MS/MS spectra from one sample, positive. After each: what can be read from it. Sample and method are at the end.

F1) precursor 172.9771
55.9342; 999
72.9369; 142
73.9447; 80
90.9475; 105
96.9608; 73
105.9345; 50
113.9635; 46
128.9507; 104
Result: Reads as inorganic or metal-containing ion. tR 9.4 min.

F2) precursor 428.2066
87.0434; 43 <C4H7O2+>
150.0914; 72 <C9H12NO+>
188.1069; 230 <C12H14NO+>
216.1022; 999 <C13H14NO2+>
234.1128; 487 <C13H16NO3+>
235.0756; 78 <C16H11O2+>
263.0713; 55
Result: C24H30NO6+; most likely C24H29NO6 as [M+H]+. No structure assigned. tR 9.4 min.

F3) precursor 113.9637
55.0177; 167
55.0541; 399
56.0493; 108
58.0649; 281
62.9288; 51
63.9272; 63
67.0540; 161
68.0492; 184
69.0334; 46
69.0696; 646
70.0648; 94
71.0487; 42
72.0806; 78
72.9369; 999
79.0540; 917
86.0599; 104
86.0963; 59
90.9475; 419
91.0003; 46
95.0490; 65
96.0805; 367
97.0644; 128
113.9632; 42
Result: Unassigned. tR 9.4 min.

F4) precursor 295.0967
79.0539; 128 <C6H7+>
91.0541; 182 <C7H7+>
95.0489; 243 <C6H7O+>
103.0540; 827 <C8H7+>
107.0487; 115 <C7H7O+>
115.0543; 115 <C9H7+>
119.0490; 204 <C8H7O+>
123.0439; 999 <C7H7O2+>
131.0491; 481 <C9H7O+>
135.0440; 365 <C8H7O2+>
143.0489; 135 <C10H7O+>
145.0648; 461 <C10H9O+>
147.0439; 459 <C9H7O2+>
148.0521; 114 <C9H8O2+•>
157.0647; 168 <C11H9O+>
163.0388; 290 <C9H7O3+>
172.0521; 139 <C11H8O2+•>
185.0599; 239 <C12H9O2+>
193.1012; 132 <C15H13+>
197.0599; 152 <C13H9O2+ loss of C5H6O2>
198.0674; 227 <C13H10O2+•>
203.0850; 192 <C16H11+ loss of C2H4O4>
221.0963; 215 <C16H13O+ loss of C2H2O3>
226.0627; 350 <C14H10O3+•>
231.0811; 213
237.0552; 191
249.0914; 188 <C17H13O2+ loss of CH2O2>
254.0579; 347
Result: C18H15O4+; most likely C18H14O4 as [M+H]+. No structure assigned. tR 9.4 min.

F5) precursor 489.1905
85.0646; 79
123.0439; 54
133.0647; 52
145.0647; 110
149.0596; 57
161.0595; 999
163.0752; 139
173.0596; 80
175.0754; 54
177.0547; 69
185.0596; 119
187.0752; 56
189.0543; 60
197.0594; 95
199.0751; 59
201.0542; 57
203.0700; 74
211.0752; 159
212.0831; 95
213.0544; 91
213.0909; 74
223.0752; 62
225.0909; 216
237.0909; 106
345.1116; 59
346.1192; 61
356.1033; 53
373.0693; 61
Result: Ranked ion formulas (unconfirmed): C29H29O7+ 0.87; C21H33N2O9S+ 0.09. If C29H29O7+: main product ions: 373.0693 C22H13O6+, 345.1116 C22H17O4+, 237.0909 C16H13O2+, 225.0909 C15H13O2+, 223.0752 C15H11O2+, 213.0909 C14H13O2+, 213.0544 C13H9O3+, 211.0752 C14H11O2+, 203.0700 C12H11O3+, 201.0542 C12H9O3+, 199.0751 C13H11O2+, 197.0594 C13H9O2+, 189.0543 C11H9O3+, 187.0752 C12H11O2+, 185.0596 C12H9O2+, 177.0547 C10H9O3+, 175.0754 C11H11O2+, 173.0596 C11H9O2+, 163.0752 C10H11O2+, 161.0595 C10H9O2+, 149.0596 C9H9O2+, 145.0647 C10H9O+, 133.0647 C9H9O+, 123.0439 C7H7O2+, 85.0646 C5H9O+. tR 9.4 min.

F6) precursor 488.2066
123.0437; 77 <C7H7O2+>
131.0488; 60 <C9H7O+>
147.0434; 87 <C9H7O2+>
161.0591; 150 <C10H9O2+>
166.0623; 59
194.0932; 363 <C11H14O3+•>
201.0904; 61 <C13H13O2+>
207.1011; 66 <C12H15O3+>
225.0905; 72 <C15H13O2+>
226.0889; 51
237.0919; 55
252.1016; 49 <C16H14NO2+>
253.1094; 152 <C16H15NO2+•>
254.0815; 103 <C15H12NO3+>
255.0889; 113 <C15H13NO3+•>
268.0613; 48
281.1047; 58
282.1127; 75 <C17H16NO3+>
346.1427; 69 <C22H20NO3+>
370.1060; 55 <C23H16NO4+>
372.1247; 61
373.1314; 68
390.1333; 147 <C23H20NO5+ loss of C6H10O>
400.1179; 97 <C24H18NO5+ loss of C5H12O>
402.1334; 370 <C24H20NO5+ loss of C5H10O>
414.1360; 73
418.1284; 111 <C24H20NO6+ loss of C5H10>
447.1670; 999 <C26H25NO6+•>
Result: Best ion formula, uncertain: C29H30NO6+. tR 9.4 min.

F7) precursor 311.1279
91.0547; 98 <C7H7+>
103.0545; 89 <C8H7+>
107.0493; 43 <C7H7O+>
119.0499; 112
123.0447; 999 <C7H7O2+>
131.0497; 169 <C9H7O+>
135.0448; 101
137.0605; 487
147.0449; 80
149.0607; 108
151.0763; 124
159.0814; 47
161.0605; 45
163.0398; 45
163.0764; 155
169.0659; 80
173.0611; 56
175.0766; 95
187.0766; 71
201.0929; 60
233.0967; 59
237.0917; 48
251.1071; 47
269.0816; 53
279.1049; 57
Result: Best ion formula, uncertain: C19H19O4+. May be an in-source fragment. tR 9.4 min.

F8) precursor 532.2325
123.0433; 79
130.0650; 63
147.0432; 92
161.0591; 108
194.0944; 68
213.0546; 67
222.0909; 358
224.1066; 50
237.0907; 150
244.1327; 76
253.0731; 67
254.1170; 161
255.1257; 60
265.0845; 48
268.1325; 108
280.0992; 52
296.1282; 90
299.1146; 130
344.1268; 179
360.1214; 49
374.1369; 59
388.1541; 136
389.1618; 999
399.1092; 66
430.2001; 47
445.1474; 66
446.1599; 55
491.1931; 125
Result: Ranked ion formulas (unconfirmed): C31H34NO7+ 0.78; C23H38N3O9S+ 0.09. Top candidate: [M+H]+ of C31H33NO7. If C31H34NO7+: fragments: 446.1599 C26H24NO6+, 430.2001 C27H28NO4+, 388.1541 C24H22NO4+, 374.1369 C23H20NO4+, 360.1214 C22H18NO4+, 344.1268 C22H18NO3+, 296.1282 C18H18NO3+, 268.1325 C17H18NO2+, 265.0845 C17H13O3+, 254.1170 C16H16NO2+, 244.1327 C15H18NO2+, 237.0907 C16H13O2+, 224.1066 C15H14NO+, 222.0909 C15H12NO+, 213.0546 C13H9O3+, 161.0591 C10H9O2+, 147.0432 C9H7O2+, 130.0650 C9H8N+, 123.0433 C7H7O2+. tR 9.4 min.

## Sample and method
Sample origin: Piper
Acquired on: Orbitrap ID-X
Preparation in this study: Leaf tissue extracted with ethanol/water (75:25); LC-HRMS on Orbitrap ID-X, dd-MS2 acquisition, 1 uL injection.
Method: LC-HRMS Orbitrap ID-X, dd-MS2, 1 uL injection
Extract: ethanol/water 75:25
Material: leaf
Data set: Piper Plants LC-HRMS Screening
